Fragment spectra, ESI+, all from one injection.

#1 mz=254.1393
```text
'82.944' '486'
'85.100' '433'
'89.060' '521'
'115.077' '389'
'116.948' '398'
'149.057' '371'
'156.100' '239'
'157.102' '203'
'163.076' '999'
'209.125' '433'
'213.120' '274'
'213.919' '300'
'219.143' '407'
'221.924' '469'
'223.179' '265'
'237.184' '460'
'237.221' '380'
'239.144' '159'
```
Losses from the precursor: C3H9NO2 to 163.076. Small ions: 115.077 C6H11O2+, 89.060 C4H9O2+, 85.100 C6H13+. Possible markers: 89.060 (polyethylene glycol unit). No formula scored well. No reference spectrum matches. Retention 262 s.

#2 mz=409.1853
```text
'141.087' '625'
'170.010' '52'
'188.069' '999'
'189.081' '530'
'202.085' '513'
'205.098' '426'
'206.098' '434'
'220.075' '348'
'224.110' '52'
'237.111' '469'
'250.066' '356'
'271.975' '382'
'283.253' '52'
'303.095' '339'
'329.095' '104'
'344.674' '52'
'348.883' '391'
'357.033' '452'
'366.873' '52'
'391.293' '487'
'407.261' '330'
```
Tentative composition C22H25N4O4+. A better scan would help confirm this. Retention 84 s.

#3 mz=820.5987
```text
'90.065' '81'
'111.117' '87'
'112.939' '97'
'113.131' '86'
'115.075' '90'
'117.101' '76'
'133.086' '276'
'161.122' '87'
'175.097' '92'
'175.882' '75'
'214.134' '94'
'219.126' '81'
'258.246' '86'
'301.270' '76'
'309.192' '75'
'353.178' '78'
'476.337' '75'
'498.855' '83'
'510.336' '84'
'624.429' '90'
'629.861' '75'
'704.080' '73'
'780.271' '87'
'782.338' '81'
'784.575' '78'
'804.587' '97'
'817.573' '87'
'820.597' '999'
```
Losses from the precursor: 2 H2O to 784.575. Small ions: 117.101 C5H13N2O+, 113.131 C8H17+, 111.117 C8H15+. No formula scored well. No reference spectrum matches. Retention 408 s.

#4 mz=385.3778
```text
'130.103' '41'
'296.119' '45'
'324.326' '999' [C21H42NO+]
'325.329' '185'
'325.375' '44'
'385.379' '860' [C23H49N2O2+ (precursor)]
```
Ion C23H49N2O2+, likely [M+H]+ of C23H48N2O2; structure open. A better scan would help confirm this. Confidence 0.87. Retention 403 s.
Ranked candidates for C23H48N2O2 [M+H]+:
  N,N-dimethyl-3-(octadecanoylamino)propan-1-amine oxide, CCCCCCCCCCCCCCCCCC(=O)NCCC[N+](C)(C)[O-] 0.17
  none of these 0.83

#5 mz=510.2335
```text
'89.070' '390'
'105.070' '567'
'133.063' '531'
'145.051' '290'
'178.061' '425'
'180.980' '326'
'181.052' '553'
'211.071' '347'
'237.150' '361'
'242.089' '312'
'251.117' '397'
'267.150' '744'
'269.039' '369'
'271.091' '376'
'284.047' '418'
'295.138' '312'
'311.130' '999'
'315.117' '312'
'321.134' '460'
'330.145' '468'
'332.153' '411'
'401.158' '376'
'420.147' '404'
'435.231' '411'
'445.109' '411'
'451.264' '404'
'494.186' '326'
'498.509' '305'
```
Small ions: 105.070 C8H9+, 89.070 C3H9N2O+. No formula scored well. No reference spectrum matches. Retention 174 s.

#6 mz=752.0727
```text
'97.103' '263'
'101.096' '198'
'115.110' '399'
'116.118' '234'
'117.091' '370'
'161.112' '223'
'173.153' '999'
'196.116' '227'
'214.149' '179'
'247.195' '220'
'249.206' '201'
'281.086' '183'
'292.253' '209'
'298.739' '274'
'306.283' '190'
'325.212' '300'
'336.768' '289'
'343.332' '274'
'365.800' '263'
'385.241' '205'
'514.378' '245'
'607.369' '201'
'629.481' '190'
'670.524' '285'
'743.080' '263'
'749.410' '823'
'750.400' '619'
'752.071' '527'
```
Small ions: 116.118 C5H14N3+, 97.103 C7H13+. No formula scored well. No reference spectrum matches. Retention 468 s.

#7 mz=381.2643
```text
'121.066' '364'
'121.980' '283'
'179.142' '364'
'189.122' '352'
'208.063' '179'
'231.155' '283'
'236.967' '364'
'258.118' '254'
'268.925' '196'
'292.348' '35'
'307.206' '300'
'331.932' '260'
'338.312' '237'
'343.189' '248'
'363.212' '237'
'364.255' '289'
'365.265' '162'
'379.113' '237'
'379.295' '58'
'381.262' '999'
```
Tentative composition C20H38NaO5+. This ion alone may not settle the call. Some main peaks are unassigned, so the spectrum may be mixed. Retention 318 s.

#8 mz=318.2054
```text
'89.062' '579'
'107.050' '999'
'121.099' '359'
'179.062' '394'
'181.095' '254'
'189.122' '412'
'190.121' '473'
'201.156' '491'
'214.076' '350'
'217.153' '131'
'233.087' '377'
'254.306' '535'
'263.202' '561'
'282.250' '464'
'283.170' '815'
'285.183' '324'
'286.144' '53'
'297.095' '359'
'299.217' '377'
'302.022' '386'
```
Tentative composition C19H28NO3+. A better scan would help confirm this. Some main peaks are unassigned, so the spectrum may be mixed. Retention 270 s.

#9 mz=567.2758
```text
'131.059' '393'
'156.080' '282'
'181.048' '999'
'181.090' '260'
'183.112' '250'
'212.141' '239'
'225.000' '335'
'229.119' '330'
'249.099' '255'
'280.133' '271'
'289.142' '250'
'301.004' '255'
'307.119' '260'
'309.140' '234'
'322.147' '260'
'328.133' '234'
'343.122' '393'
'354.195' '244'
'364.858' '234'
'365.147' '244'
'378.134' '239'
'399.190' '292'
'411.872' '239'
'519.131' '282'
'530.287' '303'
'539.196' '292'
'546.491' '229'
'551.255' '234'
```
No formula scored well. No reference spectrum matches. Retention 152 s.

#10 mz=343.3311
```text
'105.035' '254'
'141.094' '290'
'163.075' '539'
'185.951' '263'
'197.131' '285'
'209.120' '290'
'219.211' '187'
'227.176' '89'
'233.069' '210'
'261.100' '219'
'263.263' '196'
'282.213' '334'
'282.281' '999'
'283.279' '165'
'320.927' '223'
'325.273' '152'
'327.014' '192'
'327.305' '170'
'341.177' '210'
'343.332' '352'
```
Tentative composition C20H43N2O2+. A better scan would help confirm this. Some main peaks are unassigned, so the spectrum may be mixed. Retention 351 s.

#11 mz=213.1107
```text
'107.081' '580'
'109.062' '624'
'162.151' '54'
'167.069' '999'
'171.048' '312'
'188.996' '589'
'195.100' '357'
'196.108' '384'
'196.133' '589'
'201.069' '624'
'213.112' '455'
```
Losses from the precursor: H2O to 195.100, C2H6O to 167.069. Small ions: 107.081 C3H11N2O2+. No formula scored well. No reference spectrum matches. Retention 141 s.

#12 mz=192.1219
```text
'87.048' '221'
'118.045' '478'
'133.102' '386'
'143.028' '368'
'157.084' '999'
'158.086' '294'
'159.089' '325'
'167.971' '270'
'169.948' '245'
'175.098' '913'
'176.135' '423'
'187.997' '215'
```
The ion is C8H18NO4+. A better scan would help confirm this. Some main peaks are unassigned, so the spectrum may be mixed. Retention 165 s.

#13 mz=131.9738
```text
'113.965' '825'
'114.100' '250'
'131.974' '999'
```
Likely inorganic or metal-containing ion. A better scan would help confirm this. Confidence 0.76. Retention 80 s.

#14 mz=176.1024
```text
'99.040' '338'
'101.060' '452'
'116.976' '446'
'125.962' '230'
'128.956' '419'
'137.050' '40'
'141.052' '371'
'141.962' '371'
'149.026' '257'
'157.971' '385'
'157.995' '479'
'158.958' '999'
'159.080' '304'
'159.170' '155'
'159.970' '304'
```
The ion is C6H14N3O3+. A better scan would help confirm this. Some main peaks are unassigned, so the spectrum may be mixed. Retention 54 s.

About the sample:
Sample origin: Homo sapiens
Mass spectrometer: maXis
Study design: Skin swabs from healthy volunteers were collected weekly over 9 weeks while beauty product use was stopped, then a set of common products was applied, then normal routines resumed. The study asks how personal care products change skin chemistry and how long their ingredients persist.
Sample metadata: method: C18 positive ESI, maXis Q-TOF; time: week 9; treatment: personal products resumed; clinical group: healthy; material: skin swab, Arm
Project: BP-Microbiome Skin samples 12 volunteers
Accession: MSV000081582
